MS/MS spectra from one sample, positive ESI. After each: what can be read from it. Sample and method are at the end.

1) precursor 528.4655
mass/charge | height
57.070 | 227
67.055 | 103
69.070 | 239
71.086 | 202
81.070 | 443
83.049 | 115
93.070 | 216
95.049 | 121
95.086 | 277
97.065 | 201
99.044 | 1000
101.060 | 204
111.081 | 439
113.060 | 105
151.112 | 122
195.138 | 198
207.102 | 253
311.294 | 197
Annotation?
Low-mass fragments fit 95.086 C7H11+, 93.070 C7H9+, 81.070 C6H9+, 71.086 C5H11+, 69.070 C5H9+, 67.055 C5H7+, 57.070 C4H9+. Ranked ion formulas (unconfirmed): C31H62NO5+ 0.41. Retention time: 5.9 min.

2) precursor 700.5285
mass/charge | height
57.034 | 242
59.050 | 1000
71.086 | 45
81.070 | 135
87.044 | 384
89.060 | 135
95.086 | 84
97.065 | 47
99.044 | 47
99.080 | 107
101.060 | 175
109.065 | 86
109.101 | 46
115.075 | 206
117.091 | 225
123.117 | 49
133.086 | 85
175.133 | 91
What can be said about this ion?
Ranked ion formulas (unconfirmed): C39H75NO7P+ 0.66. Top candidate: [M+H]+ of C39H74NO7P. If C39H75NO7P+: main product ions: 175.133 C9H19O3+, 123.117 C9H15+, 117.091 C6H13O2+, 115.075 C6H11O2+, 109.101 C8H13+, 109.065 C7H9O+, 101.060 C5H9O2+, 99.080 C6H11O+, 99.044 C5H7O2+, 97.065 C6H9O+, 95.086 C7H11+, 87.044 C4H7O2+, 81.070 C6H9+, 71.086 C5H11+, 59.050 C3H7O+, 57.034 C3H5O+. Retention time: 5.8 min.

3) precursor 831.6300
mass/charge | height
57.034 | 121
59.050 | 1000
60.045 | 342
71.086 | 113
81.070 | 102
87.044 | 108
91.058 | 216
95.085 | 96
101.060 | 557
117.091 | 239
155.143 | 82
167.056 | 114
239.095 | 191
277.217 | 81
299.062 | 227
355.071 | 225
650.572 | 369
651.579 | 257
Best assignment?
Ion formula probably C48H88NaO9+. This ion alone may not settle the call. Confidence 0.85. Retention time: 6.4 min.
Peaks: 277.217 C18H29O2+; 167.056 C5H11O6+; 155.143 C10H19O+; 117.091 C6H13O2+; 101.060 C5H9O2+; 95.085 C7H11+; 87.044 C4H7O2+; 81.070 C6H9+; 71.086 C5H11+; 59.050 C3H7O+; 57.034 C3H5O+

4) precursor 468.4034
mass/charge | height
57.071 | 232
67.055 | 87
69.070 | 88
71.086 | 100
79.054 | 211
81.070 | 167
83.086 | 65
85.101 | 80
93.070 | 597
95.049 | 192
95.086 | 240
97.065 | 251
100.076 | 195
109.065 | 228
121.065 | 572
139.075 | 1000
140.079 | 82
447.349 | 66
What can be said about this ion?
Ranked ion formulas (unconfirmed): C28H54NO4+ 0.78. If C28H54NO4+: assigned ions: 139.075 C8H11O2+, 121.065 C8H9O+, 109.065 C7H9O+, 100.076 C5H10NO+, 97.065 C6H9O+, 95.086 C7H11+, 95.049 C6H7O+, 93.070 C7H9+, 85.101 C6H13+, 83.086 C6H11+, 81.070 C6H9+, 79.054 C6H7+, 71.086 C5H11+, 69.070 C5H9+, 67.055 C5H7+, 57.071 C4H9+. Retention time: 6.2 min.

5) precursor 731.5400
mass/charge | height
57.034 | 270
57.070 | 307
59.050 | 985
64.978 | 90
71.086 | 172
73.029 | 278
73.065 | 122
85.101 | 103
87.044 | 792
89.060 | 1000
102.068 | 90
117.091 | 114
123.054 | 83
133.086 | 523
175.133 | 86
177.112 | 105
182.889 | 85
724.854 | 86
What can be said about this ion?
Low-mass fragments fit 89.060 C4H9O2+, 87.044 C4H7O2+, 85.101 C6H13+, 73.029 C3H5O2+, 71.086 C5H11+, 59.050 C3H7O+, 57.070 C4H9+, 57.034 C3H5O+. Possible markers: 89.060 (polyethylene glycol unit). Retention time: 6.8 min.

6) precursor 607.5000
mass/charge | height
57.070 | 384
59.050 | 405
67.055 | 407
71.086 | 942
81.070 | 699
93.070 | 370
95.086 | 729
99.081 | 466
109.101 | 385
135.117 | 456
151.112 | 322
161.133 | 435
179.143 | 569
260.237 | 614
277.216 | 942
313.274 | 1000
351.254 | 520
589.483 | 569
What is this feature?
Low-mass fragments fit 161.133 C12H17+, 135.117 C10H15+, 109.101 C8H13+, 95.086 C7H11+, 93.070 C7H9+, 81.070 C6H9+, 71.086 C5H11+, 67.055 C5H7+, 59.050 C3H7O+, 57.070 C4H9+. Retention time: 6.3 min.

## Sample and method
Organism: Homo sapiens
Mass spectrometer: Q Exactive
Sample: material: feces; extract: ethanol-water (9:1); method: C18 reverse phase, positive ESI, Q Exactive; time: day 3
